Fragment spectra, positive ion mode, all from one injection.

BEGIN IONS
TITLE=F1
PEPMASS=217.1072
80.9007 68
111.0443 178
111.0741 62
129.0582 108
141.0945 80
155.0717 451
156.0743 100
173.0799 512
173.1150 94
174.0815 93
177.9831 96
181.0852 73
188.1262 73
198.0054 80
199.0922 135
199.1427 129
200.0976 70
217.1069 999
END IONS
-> Neutral losses: 2 H2O to 181.0852. The ion is C10H17O5+. A better scan would help confirm this. It comes off at 172 s.

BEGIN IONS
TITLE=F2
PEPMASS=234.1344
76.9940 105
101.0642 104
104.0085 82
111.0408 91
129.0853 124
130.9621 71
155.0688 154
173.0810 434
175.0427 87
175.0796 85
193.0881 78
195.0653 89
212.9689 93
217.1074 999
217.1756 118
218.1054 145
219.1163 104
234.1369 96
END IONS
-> Neutral losses: NH3 to 217.1074. Tentatively Lactone G (AA-DEG), O=C1CCCCC(=O)OCCOCCO1 (C10H16O5, [M+NH4]+). A better scan would help confirm this. It comes off at 172 s.
Ranked candidates for C10H16O5 [M+NH4]+: Lactone G (AA-DEG), O=C1CCCCC(=O)OCCOCCO1 0.60 | 6-(2-ethenoxyethoxy)-6-oxohexanoic acid, C=COCCOC(=O)CCCCC(=O)O 0.03 | none of these 0.37

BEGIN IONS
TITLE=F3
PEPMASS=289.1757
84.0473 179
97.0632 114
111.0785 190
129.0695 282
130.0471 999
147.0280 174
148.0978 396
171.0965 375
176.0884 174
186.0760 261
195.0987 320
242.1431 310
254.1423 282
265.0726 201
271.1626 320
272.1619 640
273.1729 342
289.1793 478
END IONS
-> The ion is C13H25N2O5+. A better scan would help confirm this. It comes off at 173 s.

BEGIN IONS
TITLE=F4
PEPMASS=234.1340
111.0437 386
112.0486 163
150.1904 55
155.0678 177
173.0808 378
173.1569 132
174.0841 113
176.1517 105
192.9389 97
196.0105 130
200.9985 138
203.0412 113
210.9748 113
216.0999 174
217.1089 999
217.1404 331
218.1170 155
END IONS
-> Best ion formula, uncertain: C10H20NO5+. It comes off at 173 s.

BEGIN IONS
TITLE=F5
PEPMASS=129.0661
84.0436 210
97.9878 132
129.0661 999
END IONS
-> Neutral losses: CH3NO to 84.0436. Likely formula C5H8N2O2 ([M+H]+, ion C5H9N2O2+). A better scan would help confirm this. It comes off at 174 s.
Ranked candidates for C5H8N2O2 [M+H]+: 4-formamidobut-2-enamide, NC(=O)C=CCNC=O 0.14 | pyroglutamine, NC1CCC(=O)NC1=O 0.10 | 3-(3-oxoaziridin-2-yl)propanamide, NC(=O)CCC1NC1=O 0.06 | none of these 0.70

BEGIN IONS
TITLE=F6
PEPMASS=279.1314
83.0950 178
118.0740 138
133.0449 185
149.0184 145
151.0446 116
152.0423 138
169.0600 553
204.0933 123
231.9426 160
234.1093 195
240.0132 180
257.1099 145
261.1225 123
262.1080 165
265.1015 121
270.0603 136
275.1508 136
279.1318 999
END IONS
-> Neutral losses: CH3NO to 234.1093. The ion is C12H20N2NaO4+. A better scan would help confirm this. It comes off at 177 s.

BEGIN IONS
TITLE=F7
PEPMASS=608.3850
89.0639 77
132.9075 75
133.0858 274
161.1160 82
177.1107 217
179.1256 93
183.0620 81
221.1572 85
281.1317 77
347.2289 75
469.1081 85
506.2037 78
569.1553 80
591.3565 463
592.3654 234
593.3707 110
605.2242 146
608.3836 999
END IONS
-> Neutral losses: NH3 to 591.3565. [M+NH4]+ of C26H54O14; a weak lead is HO-PEG13-OH, OCCOCCOCCOCCOCCOCCOCCOCCOCCOCCOCCOCCOCCO or something close to it. It comes off at 179 s.

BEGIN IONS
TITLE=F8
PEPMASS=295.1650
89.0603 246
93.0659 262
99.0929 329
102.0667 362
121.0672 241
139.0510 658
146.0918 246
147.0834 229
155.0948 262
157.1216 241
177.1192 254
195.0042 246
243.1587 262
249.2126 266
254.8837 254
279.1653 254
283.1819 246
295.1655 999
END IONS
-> Fragments with one fitting formula: 99.0929 C5H11N2+, 89.0603 C4H9O2+. Often a marker: 89.0603 (polyethylene glycol unit); isomers are possible. Tentative formulas, best first: C15H23N2O4+, score 0.11. It comes off at 179 s.

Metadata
Species: Homo sapiens
MS platform: maXis
Time: week 6
Clinical group: healthy
Method: C18 positive ESI, maXis Q-TOF
Material: skin swab, Armpit
Treatment: common beauty products applied
Title: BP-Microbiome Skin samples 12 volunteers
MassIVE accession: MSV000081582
